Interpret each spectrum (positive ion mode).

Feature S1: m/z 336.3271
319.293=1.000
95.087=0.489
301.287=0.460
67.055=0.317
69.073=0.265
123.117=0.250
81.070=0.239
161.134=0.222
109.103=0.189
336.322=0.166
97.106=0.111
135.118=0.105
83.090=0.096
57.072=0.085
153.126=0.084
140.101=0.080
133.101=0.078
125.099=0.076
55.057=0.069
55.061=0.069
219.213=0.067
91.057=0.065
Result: Best ion formula, uncertain: C22H42NO+. A better scan would help confirm this. Eluted at 35.2 min.

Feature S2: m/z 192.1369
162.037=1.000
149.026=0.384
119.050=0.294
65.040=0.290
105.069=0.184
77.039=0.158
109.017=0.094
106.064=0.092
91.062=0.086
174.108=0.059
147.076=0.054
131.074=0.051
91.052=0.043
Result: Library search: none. No confident formula. Fragments with one fitting formula: 77.039 C6H5+. Eluted at 34.9 min.

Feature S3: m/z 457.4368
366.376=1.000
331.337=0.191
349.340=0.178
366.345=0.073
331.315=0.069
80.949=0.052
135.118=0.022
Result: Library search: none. Formula candidates: C27H57N2O3+, score 0.37. Losses from the precursor: C3H9NO2 to 366.376. Eluted at 35.5 min.

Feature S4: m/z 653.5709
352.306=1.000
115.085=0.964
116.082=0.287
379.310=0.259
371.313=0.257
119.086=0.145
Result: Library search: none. No confident formula. Fragments with one fitting formula: 119.086 C9H11+, 115.085 C5H11N2O+. Eluted at 35.4 min.

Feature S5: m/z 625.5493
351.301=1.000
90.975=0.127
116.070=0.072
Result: Best ion formula, uncertain: C37H73N2O5+. Eluted at 35.5 min.
Peaks: 116.070 C5H10NO2+ | 351.301 C21H39N2O2+
Ranked candidates for C37H72N2O5 [M+H]+: CCCCCCCCCCCCCCCC(=O)OC(CCCCCCCCCCCCC)CC(=O)NC(CCCN)C(=O)O 18% | CCCCCCCCCCCCCCCC(=O)OC(CCCCCCCC)CCCCCCC(=O)NC(CCCN)C(=O)O 10% | none of these 72%

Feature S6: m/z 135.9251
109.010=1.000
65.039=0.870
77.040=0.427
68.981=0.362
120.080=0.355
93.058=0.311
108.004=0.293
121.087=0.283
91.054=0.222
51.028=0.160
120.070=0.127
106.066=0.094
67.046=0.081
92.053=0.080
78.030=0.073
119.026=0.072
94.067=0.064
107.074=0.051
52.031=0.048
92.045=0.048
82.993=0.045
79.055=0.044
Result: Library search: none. No confident formula. Eluted at 35.6 min.

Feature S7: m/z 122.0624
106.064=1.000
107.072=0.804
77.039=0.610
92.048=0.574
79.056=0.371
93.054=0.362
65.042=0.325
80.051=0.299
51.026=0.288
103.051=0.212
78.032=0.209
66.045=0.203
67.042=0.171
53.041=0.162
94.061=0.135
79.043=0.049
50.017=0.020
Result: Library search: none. No confident formula. Losses from the precursor: C2H2O to 80.051, HNCO to 79.056. Eluted at 35.5 min.

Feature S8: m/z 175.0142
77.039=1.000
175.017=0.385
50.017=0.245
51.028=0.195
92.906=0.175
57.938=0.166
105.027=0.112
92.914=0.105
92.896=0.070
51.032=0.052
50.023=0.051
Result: [M+H]+ of C6H7O4P, probably Phenylphosphoric acid, O=P(O)(O)Oc1ccccc1. Eluted at 35.1 min.
Peaks: 77.039 C6H5+ phenyl | 175.017 precursor
Ranked candidates for C6H7O4P [M+H]+: Phenylphosphoric acid, O=P(O)(O)Oc1ccccc1 74% | O=[PH](O)OOc1ccccc1 (in silico) 3% | none of these 23%

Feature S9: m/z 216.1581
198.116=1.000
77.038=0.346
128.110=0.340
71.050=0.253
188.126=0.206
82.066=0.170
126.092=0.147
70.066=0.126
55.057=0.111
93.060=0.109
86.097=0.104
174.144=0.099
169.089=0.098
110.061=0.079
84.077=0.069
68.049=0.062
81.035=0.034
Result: C11H22NO3+; most likely C11H21NO3 as [M+H]+. No structure assigned. Eluted at 34.8 min.

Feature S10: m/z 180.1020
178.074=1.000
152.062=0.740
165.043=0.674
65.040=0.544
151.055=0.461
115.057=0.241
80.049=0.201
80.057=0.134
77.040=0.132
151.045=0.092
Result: C10H14NO2+; most likely C10H13NO2 as [M+H]+. No structure assigned. Some main peaks are unassigned, so the spectrum may be mixed. Eluted at 34.9 min.

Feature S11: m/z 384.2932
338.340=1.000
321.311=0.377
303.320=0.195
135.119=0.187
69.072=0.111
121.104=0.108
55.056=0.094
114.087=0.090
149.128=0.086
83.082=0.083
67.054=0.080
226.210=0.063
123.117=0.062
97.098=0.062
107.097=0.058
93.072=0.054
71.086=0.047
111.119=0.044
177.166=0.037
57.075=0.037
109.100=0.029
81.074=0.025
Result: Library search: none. No confident formula. Fragments with one fitting formula: 149.128 C6H17N2O2+, 123.117 C9H15+, 67.054 C5H7+. Eluted at 35.6 min.

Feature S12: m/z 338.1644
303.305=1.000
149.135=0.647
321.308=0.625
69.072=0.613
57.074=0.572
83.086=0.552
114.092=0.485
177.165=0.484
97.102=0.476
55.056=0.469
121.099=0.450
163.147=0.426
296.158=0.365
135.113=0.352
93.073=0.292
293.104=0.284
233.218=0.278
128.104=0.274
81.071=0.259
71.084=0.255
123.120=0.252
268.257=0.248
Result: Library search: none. No confident formula. Fragments with one fitting formula: 97.102 C7H13+, 83.086 C6H11+. Eluted at 35.0 min.

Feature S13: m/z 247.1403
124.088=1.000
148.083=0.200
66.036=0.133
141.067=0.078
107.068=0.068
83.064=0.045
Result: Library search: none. Formula candidates: C9H19N4O4+, score 0.24. Eluted at 35.6 min.

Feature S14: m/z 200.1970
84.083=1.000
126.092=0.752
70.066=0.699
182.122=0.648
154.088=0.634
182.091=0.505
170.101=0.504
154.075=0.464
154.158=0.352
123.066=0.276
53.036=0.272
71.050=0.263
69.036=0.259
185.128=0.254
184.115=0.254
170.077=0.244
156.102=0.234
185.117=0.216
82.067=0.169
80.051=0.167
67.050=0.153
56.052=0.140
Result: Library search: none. No confident formula. Fragments with one fitting formula: 154.158 C10H20N+. Eluted at 35.3 min.

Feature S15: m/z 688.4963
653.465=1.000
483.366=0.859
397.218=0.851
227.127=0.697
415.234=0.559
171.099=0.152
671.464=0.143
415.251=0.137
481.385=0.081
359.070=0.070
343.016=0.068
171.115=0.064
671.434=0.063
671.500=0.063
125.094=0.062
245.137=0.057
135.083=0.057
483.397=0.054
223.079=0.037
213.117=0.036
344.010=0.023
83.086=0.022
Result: Best ion formula, uncertain: C37H70NO10+. Eluted at 35.6 min.
Peaks: 227.127 C12H19O4+ | 245.137 C12H21O5+ | 415.234 C21H35O8+ | 415.251 C18H39O10+ | 483.366 C28H51O6+ | 653.465 C37H65O9+ (H2O + NH3 lost)

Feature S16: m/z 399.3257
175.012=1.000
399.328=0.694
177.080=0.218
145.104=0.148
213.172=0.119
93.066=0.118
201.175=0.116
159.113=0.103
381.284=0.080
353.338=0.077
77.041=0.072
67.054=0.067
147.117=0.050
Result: Best ion formula, uncertain: C27H43O2+. A better scan would help confirm this. Some main peaks are unassigned, so the spectrum may be mixed. Eluted at 35.4 min.

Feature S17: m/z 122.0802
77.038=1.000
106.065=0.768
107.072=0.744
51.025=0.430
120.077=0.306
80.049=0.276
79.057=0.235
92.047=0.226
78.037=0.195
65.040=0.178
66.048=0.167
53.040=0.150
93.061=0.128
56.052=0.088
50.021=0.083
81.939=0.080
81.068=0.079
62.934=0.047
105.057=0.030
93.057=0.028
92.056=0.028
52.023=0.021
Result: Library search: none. No confident formula. Eluted at 35.7 min.

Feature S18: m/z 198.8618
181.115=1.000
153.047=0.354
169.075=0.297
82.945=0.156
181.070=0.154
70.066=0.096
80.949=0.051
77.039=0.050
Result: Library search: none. No confident formula. Eluted at 35.1 min.

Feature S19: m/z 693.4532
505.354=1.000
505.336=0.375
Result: Best ion formula, uncertain: C37H66NaO10+. Eluted at 35.6 min.

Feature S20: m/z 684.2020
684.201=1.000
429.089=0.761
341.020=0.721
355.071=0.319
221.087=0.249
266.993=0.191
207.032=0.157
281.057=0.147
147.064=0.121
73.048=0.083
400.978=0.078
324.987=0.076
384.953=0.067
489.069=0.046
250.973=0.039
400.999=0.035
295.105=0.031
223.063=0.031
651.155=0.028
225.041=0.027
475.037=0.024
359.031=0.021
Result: Likely siloxane background ion. Eluted at 34.8 min.

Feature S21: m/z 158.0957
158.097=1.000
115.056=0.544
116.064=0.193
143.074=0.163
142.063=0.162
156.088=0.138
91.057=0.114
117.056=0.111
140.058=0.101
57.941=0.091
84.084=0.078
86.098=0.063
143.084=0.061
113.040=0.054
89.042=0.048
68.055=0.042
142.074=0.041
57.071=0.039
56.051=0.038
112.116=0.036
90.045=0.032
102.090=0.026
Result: Best ion formula, uncertain: C11H12N+. A better scan would help confirm this. Eluted at 34.9 min.

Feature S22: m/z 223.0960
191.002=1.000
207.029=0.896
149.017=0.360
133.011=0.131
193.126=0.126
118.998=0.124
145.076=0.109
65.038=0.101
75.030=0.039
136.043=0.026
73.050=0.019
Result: Ion formula C12H15O4+; adduct and structure open. Another ion of the same compound would help confirm this. Some main peaks are unassigned, so the spectrum may be mixed. Eluted at 34.9 min.

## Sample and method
Source given for the study: vinegar
MS platform: Agilent 5977B,  TripleTOF5600
Material: commercial vinegar
Study: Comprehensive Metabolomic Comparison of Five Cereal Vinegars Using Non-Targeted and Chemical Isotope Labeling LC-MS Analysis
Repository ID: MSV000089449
